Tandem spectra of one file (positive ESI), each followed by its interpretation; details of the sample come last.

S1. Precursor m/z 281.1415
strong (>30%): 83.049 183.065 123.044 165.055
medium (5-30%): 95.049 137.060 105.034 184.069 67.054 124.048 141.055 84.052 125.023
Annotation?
C15H21O5+; most likely C15H20O5 as [M+H]+. No structure assigned. Elutes at 535 s.
Annotated peaks: 183.065 C9H11O4+ (C6H10O lost); 165.055 C9H9O3+ (C6H12O2 lost); 141.055 C7H9O3+ (C8H12O2 lost); 137.060 C8H9O2+ (C7H12O3 lost); 125.023 C6H5O3+ (C9H16O2 lost); 123.044 C7H7O2+ (C8H14O3 lost); 105.034 C7H5O+ (C8H16O4 lost); 95.049 C6H7O+ (C9H14O4 lost); 83.049 C5H7O+ (C10H14O4 lost); 67.054 C5H7+

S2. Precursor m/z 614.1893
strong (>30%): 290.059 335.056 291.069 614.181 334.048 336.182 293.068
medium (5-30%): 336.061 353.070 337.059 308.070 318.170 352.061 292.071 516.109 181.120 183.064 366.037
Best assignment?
Formula candidates: C30H32NO13+ (100% of fragment height). Elutes at 535 s.

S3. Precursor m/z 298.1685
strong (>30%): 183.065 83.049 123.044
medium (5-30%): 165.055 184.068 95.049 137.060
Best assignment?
Tentative composition C15H24NO5+. Elutes at 538 s.
Annotated peaks: 183.065 C9H11O4+ (C6H13NO lost); 165.055 C9H9O3+ (C6H15NO2 lost); 137.060 C8H9O2+ (C7H15NO3 lost); 123.044 C7H7O2+ (C8H17NO3 lost); 95.049 C6H7O+; 83.049 C5H7O+

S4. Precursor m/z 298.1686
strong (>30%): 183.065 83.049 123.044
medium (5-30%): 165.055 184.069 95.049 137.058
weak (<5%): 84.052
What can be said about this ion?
Tentative composition C15H24NO5+. Elutes at 539 s.
Annotated peaks: 183.065 C9H11O4+ (C6H13NO lost); 165.055 C9H9O3+ (C6H15NO2 lost); 137.058 C8H9O2+ (C7H15NO3 lost); 123.044 C7H7O2+ (C8H17NO3 lost); 95.049 C6H7O+; 83.049 C5H7O+

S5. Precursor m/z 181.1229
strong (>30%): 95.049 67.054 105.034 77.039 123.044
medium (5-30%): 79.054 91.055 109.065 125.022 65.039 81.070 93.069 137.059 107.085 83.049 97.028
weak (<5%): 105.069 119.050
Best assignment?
C11H17O2+; most likely C11H16O2 as [M+H]+. No structure assigned. Elutes at 541 s.
Annotated peaks: 137.059 C8H9O2+ (C3H8 lost); 123.044 C7H7O2+ (C4H10 lost); 119.050 C8H7O+ (C3H10O lost); 109.065 C7H9O+ (C4H8O lost); 107.085 C8H11+ (C3H6O2 lost); 105.069 C8H9+ (C3H8O2 lost); 97.028 C5H5O2+ (C6H12 lost); 95.049 C6H7O+ (C5H10O lost); 93.069 C7H9+ (C4H8O2 lost); 91.055 C7H7+ (C4H10O2 lost); 83.049 C5H7O+ (C6H10O lost); 81.070 C6H9+ (C5H8O2 lost); 79.054 C6H7+ (C5H10O2 lost); 77.039 C6H5+ (C5H12O2 lost); 67.054 C5H7+ (C6H10O2 lost); 65.039 C5H5+ (C6H12O2 lost)

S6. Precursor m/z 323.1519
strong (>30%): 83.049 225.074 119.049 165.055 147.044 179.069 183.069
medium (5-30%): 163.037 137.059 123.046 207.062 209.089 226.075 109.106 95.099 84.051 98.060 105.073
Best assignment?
Unassigned. Elutes at 549 s.

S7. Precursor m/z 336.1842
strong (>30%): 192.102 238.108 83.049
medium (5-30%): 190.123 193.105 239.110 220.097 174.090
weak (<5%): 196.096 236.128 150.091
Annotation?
Precursor loses C6H10O4 to 190.123. Formula candidates: C18H26NO5+ (89% of fragment height). Elutes at 550 s.

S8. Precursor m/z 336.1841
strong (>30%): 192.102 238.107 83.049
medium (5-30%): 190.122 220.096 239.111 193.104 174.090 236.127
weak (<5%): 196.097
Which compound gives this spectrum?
Precursor loses C6H10O4 to 190.122. Formula candidates: C18H26NO5+ (85% of fragment height). Elutes at 551 s.

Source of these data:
Listed for the study as a whole: Myoporeae, Eremophila, Bontia daphnoides, Myoporum
Acquired on: micrOTOF-Q II
Run details: material: leaf extract
Project: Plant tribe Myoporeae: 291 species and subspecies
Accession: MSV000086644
